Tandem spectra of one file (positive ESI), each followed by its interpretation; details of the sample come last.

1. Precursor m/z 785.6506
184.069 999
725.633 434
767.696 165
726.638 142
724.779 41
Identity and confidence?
The ion is C45H90N2O6P+. It comes off at 22.6 min.

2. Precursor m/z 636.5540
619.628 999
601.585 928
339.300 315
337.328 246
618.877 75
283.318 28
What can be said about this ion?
Likely inorganic or metal-containing ion. (p = 0.80). It comes off at 22.6 min.

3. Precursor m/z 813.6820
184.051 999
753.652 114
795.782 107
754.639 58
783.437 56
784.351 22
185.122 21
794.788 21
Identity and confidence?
Likely formula C47H93N2O6P ([M+H]+, ion C47H94N2O6P+). Likely class: Sphingolipids. This scan alone may not settle the call. (p = 0.81). It comes off at 22.7 min.
Assigned peaks: 753.652 = C46H90O5P+ loss of CH4N2O

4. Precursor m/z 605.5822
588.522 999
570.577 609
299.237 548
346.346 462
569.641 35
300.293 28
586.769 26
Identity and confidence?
Likely inorganic or metal-containing ion. This scan alone may not settle the call. (p = 0.78). It comes off at 22.7 min.

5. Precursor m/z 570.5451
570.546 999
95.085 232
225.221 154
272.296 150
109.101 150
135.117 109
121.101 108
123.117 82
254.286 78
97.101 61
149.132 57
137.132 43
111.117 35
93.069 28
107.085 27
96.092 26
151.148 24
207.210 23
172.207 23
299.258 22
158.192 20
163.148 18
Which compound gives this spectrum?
Low-mass fragments fit 163.148 C12H19+, 151.148 C11H19+, 149.132 C11H17+, 137.132 C10H17+, 135.117 C10H15+, 123.117 C9H15+, 121.101 C9H13+, 111.117 C8H15+, 109.101 C8H13+, 107.085 C8H11+, 97.101 C7H13+, 95.085 C7H11+, 93.069 C7H9+. No confident formula. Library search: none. It comes off at 22.7 min.

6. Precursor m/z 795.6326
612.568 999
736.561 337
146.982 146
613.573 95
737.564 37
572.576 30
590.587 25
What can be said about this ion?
Likely formula C44H89N2O6P ([M+Na]+, ion C44H89N2NaO6P+). Likely class: Sphingolipids. (p = 0.78). It comes off at 22.7 min.
Assigned peaks: 736.561 = C41H80NNaO6P+ loss of C3H9N; 146.982 = C2H5NaO4P+

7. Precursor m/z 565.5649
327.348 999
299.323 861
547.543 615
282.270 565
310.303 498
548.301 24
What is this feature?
Ion formula probably C36H73N2O2+. Much of the strong signal is not assigned to this ion. It comes off at 22.8 min.

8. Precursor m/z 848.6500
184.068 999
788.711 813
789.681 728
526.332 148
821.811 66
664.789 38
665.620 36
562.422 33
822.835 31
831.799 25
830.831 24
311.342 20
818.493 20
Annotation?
Ion formula probably C50H91NO7P+. This scan alone may not settle the call. Much of the strong signal is not assigned to this ion. It comes off at 22.8 min.

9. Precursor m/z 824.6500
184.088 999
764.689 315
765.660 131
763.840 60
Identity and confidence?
Likely formula C48H90NO7P ([M+H]+, ion C48H91NO7P+). This scan alone may not settle the call. (p = 0.77). It comes off at 22.9 min.

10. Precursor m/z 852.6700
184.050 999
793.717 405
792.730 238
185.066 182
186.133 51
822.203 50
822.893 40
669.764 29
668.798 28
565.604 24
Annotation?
Ion formula probably C50H93NO7P+. What was isolated is the M+2 isotope of that ion. (p = 0.57). It comes off at 23.0 min.

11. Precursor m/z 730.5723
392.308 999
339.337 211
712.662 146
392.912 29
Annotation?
The ion is C41H81NO7P+. Likely class: Glycerophospholipids. This scan alone may not settle the call. (p = 0.97). It comes off at 23.0 min.

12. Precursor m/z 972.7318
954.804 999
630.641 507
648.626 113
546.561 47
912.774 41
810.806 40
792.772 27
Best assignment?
Ion formula probably C54H102NO13+. Much of the strong signal is not assigned to this ion. It comes off at 23.0 min.

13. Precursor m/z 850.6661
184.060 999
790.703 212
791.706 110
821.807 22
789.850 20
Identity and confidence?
Tentatively the lipid PC O-42:5 (C50H92NO7P, [M+H]+). This scan alone may not settle the call. (p = 0.64). It comes off at 23.1 min.
Assigned peaks: 184.060 = C8H10NO4+

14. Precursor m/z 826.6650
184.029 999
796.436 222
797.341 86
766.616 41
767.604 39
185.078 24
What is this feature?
Ion formula probably C48H93NO7P+. This scan alone may not settle the call. It comes off at 23.1 min.

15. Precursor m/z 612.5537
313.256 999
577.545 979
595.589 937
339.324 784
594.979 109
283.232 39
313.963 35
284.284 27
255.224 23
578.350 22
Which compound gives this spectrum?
The ion is C37H74NO5+. This scan alone may not settle the call. It comes off at 23.3 min.

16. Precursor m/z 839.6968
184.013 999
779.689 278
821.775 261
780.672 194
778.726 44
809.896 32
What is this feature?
Probably SM 44:3;O2, C49H95N2O6P, as [M+H]+. This scan alone may not settle the call. (p = 0.74). It comes off at 23.3 min.

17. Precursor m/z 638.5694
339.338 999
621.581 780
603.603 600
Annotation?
Likely inorganic or metal-containing ion. (p = 0.80). It comes off at 23.4 min.

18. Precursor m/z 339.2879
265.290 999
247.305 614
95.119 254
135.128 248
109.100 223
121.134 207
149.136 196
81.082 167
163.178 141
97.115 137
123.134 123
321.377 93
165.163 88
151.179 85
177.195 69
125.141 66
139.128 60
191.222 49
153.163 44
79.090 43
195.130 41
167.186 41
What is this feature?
The ion is C21H39O3+. This scan alone may not settle the call. It comes off at 23.4 min.

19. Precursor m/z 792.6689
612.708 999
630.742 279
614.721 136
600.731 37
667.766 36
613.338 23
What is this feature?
The ion is C48H90NO7+. This scan alone may not settle the call. Much of the strong signal is not assigned to this ion. It comes off at 23.5 min.

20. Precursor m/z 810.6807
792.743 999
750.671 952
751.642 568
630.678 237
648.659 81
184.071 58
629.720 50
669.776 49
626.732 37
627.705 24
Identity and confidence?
Ion formula probably C48H92NO8+. This scan alone may not settle the call. (p = 0.78). It comes off at 23.5 min.
Assigned peaks: 751.642 = C46H87O7+ loss of C2H5NO

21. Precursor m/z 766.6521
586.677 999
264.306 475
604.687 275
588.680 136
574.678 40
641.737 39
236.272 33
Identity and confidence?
The ion is C46H88NO7+. This scan alone may not settle the call. Much of the strong signal is not assigned to this ion. It comes off at 23.6 min.

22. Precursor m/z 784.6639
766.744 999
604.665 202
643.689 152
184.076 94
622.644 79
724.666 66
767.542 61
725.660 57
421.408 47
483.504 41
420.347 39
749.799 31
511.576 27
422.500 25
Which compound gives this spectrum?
The ion is C46H90NO8+. This scan alone may not settle the call. Much of the strong signal is not assigned to this ion. It comes off at 23.6 min.

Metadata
Instrument: LTQ Velos ETD
This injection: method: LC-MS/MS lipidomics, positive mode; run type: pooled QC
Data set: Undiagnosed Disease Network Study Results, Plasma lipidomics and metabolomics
